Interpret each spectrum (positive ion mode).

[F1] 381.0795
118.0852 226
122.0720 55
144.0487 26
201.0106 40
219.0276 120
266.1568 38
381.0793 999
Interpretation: Ion formula C15H18NaO10+; adduct and structure open. This scan alone may not settle the call. Retention time: 15 s.

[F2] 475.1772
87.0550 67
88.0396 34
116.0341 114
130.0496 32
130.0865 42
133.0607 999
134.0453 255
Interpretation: Fragments with one fitting formula: 116.0341 C4H6NO3+, 87.0550 C3H7N2O+. No formula scored well. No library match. Retention time: 18 s.

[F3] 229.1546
70.0660 106 C4H8N+
114.0542 92 C5H8NO2+
114.0905 37
124.0751 56 C7H10NO+
127.0322 36
142.0856 999 C7H12NO2+ loss of C4H9NO
143.0884 55
229.1542 835 C11H21N2O3+ precursor
Interpretation: [M]+ of C11H21N2O3; best candidate, uncertain: Tmap, CC(C(=O)N1CCCC1C(=O)[O-])[N+](C)(C)C. Retention time: 22 s.
Candidates, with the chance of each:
  Tmap, CC(C(=O)N1CCCC1C(=O)[O-])[N+](C)(C)C as [M]+ (69%)
  C[N+](C)(C)CCC(=O)N1CCCC1C(=O)O as [M]+ (in silico) (3%)
  other (28%)

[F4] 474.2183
86.0967 313 C5H12N+
130.0485 42
132.1021 999 C6H14NO2+
133.0602 640
133.1049 62
134.0436 156
136.0647 53
268.1047 36
Interpretation: Ion formula probably C18H36NO13+. Another ion of the same compound would help confirm this. Retention time: 25 s.

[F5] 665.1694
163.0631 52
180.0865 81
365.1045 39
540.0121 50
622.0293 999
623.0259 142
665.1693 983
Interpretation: Ion formula probably C25H38KO18+. Another ion of the same compound would help confirm this. Some main peaks are unassigned, so the spectrum may be mixed. Retention time: 29 s.

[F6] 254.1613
85.0294 55
125.0695 190
136.0620 225 C5H6N5+
153.0560 74
167.1177 271 C9H15N2O+ loss of C2H5N3O
184.0757 69
195.1129 999 C10H15N2O2+ loss of CH5N3
254.1603 159 C11H20N5O2+ precursor
Interpretation: [M+H]+ of C11H19N5O2; a weak lead is Verpacamide A, NC(N)=NCCCC1NC(=O)C2CCCN2C1=O or something close to it. Retention time: 29 s.
Candidates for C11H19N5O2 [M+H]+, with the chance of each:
  Verpacamide A, NC(N)=NCCCC1NC(=O)C2CCCN2C1=O (64%)
  other (36%)

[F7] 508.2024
120.0805 873 C8H10N+
121.0839 90
131.0476 53
145.0445 39
149.0595 45 C9H9O2+
166.0860 999 C9H12NO2+
167.0895 117
180.0869 45 C6H14NO5+
192.0786 47
Interpretation: Ion formula probably C21H34NO13+. Another ion of the same compound would help confirm this. Retention time: 32 s.

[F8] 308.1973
112.1146 46
129.1346 60
135.0433 111 C8H7O2+
145.0276 107 C9H5O2+
163.0385 999 C9H7O3+
164.0433 68
220.1020 74
234.1068 61
308.1997 171 C16H26N3O3+ precursor
Interpretation: Ion C16H26N3O3+, likely [M+H]+ of C16H25N3O3; structure open. Retention time: 40 s.
Candidates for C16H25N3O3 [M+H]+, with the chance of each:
  N-caffeoylspermidine, NCCCCNCCCNC(=O)C=Cc1ccc(O)c(O)c1 (19%)
  NCCCNCCCCNC(=O)C=Cc1ccc(O)c(O)c1 (in silico) (13%)
  other (68%)

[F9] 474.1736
259.1215 53
284.1143 64 C14H14N5O2+
302.1254 93 C14H16N5O3+
327.1194 352
328.1213 94
345.1313 999 C15H17N6O4+
346.1324 177
Interpretation: [M+H]+ of C20H23N7O7, probably Folinic acid, Nc1nc(=O)c2c([nH]1)NCC(CNc1ccc(C(=O)NC(CCC(=O)O)C(=O)O)cc1)N2C=O. Retention time: 58 s.
Candidates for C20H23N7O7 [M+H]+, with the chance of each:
  Folinic acid, Nc1nc(=O)c2c([nH]1)NCC(CNc1ccc(C(=O)NC(CCC(=O)O)C(=O)O)cc1)N2C=O (75%)
  CN1C(=O)c2nc(N)nc(=O)n2CC1CNc1ccc(C(=O)NC(CCC(=O)O)C(=O)O)cc1 (5%)
  10-Formyltetrahydrofolate, Nc1nc2c(c(=O)[nH]1)NC(CN(C=O)c1ccc(C(=O)NC(CCC(=O)O)C(=O)O)cc1)CN2 (3%)
  other (17%)

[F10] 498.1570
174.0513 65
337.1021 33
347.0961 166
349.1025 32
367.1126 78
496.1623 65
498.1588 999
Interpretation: Ion C20H29NNaO12+, likely [M+Na]+ of C20H29NO12; structure open. This scan alone may not settle the call. Retention time: 69 s.
Candidates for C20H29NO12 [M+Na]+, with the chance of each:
  NC(=O)C(OC1OC(COC2OC(CO)C(O)C(O)C2O)C(O)C(O)C1O)c1ccccc1 (10%)
  other (90%)

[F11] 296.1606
147.0829 50
161.0950 91
162.1019 999 C9H12N3+
163.1012 54
278.1513 36
296.1610 942 C14H22N3O4+ precursor
Interpretation: Ion C14H22N3O4+, likely [M+H]+ of C14H21N3O4; structure open. Retention time: 181 s.
Candidates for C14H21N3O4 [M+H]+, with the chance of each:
  Cc1cc2nc(N)n(CC(O)C(O)C(O)CO)c2cc1C (in silico) (19%)
  other (81%)

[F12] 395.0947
105.0314 61 C5H6NaO+
219.0628 147 C10H12NaO4+
261.0742 49
395.0938 999 C16H20NaO10+ precursor
Interpretation: [M+Na]+ of C16H20O10; a weak lead is O=C(OCC(O)COC1OC(C(=O)O)C(O)C(O)C1O)c1ccccc1 or something close to it. Retention time: 192 s.
Candidates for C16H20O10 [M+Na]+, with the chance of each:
  O=C(OCC(O)COC1OC(C(=O)O)C(O)C(O)C1O)c1ccccc1 (33%)
  other (67%)

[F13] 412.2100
86.0944 59
104.1073 122 C5H14NO+
109.0989 45
124.9987 179 C2H6O4P+
169.1004 51 C13H13+
173.1146 54
184.0726 999 C5H15NO4P+
185.0758 48
188.0716 69
229.1472 87
356.1646 42
412.2050 147 C17H35NO8P+ precursor
Interpretation: Tentatively the lipid LPC 9:1;O (C17H34NO8P, [M+H]+). This scan alone may not settle the call. Retention time: 209 s.

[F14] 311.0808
92.0493 145 C6H6N+
108.0445 290 C6H6NO+
127.0497 34
141.0535 31
154.0601 127 C6H8N3O2+
155.0688 86
156.0109 428 C6H6NO2S+
156.0766 999 C6H10N3O2+
157.0789 71
173.0582 70
218.0231 109 C6H8N3O4S+ loss of C6H7N
230.0802 53
245.1038 153 C12H13N4O2+ loss of H2O2S
311.0807 263 C12H15N4O4S+ precursor
Interpretation: [M+H]+ of C12H14N4O4S, probably Sulfadimethoxine, COc1cc(NS(=O)(=O)c2ccc(N)cc2)nc(OC)n1. Class: Benzene and substituted derivatives. Retention time: 259 s.
Candidates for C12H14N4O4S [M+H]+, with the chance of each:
  Sulfadimethoxine, COc1cc(NS(=O)(=O)c2ccc(N)cc2)nc(OC)n1 (79%)
  sulphamoprine, COc1cc(OC)nc(NS(=O)(=O)c2ccc(N)cc2)n1 (9%)
  Sulfadoxine, COc1ncnc(NS(=O)(=O)c2ccc(N)cc2)c1OC (5%)
  other (7%)

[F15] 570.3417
104.1068 207 C5H14NO+
124.9994 30
184.0731 999 C5H15NO4P+
185.0774 83
258.1118 49 C15H16NO3+
412.2184 46
452.2397 145 C20H39NO8P+
534.3206 101 C26H49NO8P+ loss of 2 H2O
535.3255 39
552.3288 138 C26H51NO9P+ loss of H2O
553.3333 40
570.3369 208 C26H53NO10P+ precursor
Interpretation: Tentatively the lipid LPC 18:1;O3 (C26H52NO10P, [M+H]+). Retention time: 272 s.

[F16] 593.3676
121.1012 33
133.0976 34
175.1108 51 C12H15O+
253.1950 454 C19H25+
254.1995 98
269.1894 33
271.2061 999 C19H27O+
272.2070 275
355.2650 167
356.2672 51
413.3046 404 C27H41O3+
414.3090 200
431.3150 407 C27H43O4+
432.3164 78
Interpretation: [M+H]+ of C33H52O9; a weak lead is CC1C2C(CC3C4CC=C5CC(O)CCC5(C)C4CCC32C)OC12CCC(C)(COC1OC(CO)C(O)C(O)C1O)O2 or something close to it. Retention time: 287 s.

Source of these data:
Source given for the study: food metagenome
Acquired on: maXis
Study design: Global FoodOmics survey of thousands of food and beverage samples, ethanol-extracted and profiled by untargeted LC-MS/MS. It includes a cider fermentation time series of apple juice and skin sampled over fermentation days across orchards and apple varieties.
Extract: ethanol-water
Method: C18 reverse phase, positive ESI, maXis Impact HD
Material: food
Dataset: GFOP - Food - Plate1-26;28
MassIVE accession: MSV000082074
